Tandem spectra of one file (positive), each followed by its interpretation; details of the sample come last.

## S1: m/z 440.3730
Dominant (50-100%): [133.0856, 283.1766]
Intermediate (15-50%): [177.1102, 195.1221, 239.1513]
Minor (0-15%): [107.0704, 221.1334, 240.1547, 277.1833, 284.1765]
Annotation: Candidate ion formulas, none certain: C26H50NO4+ (score 0.65, explains 59%). If right, neutral C26H49NO4, [M+H]+. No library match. Elutes at 674 s.

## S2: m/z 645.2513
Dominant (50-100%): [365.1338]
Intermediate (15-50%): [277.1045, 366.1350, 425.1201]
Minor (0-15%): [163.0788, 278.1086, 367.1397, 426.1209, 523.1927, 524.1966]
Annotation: Candidate ion formulas, none certain: C28H41N2O15+ (score 0.10, explains 95%). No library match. Elutes at 679 s.

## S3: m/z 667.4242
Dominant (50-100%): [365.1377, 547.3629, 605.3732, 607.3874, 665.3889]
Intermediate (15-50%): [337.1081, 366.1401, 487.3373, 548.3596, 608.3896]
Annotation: Formula: undetermined. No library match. Elutes at 687 s.

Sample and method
Source given for the study: Colostethus panamansis
Acquired on: maXis
Sample: extract: ethyl acetate; setting: ventral skin; medium: R2A broth
Data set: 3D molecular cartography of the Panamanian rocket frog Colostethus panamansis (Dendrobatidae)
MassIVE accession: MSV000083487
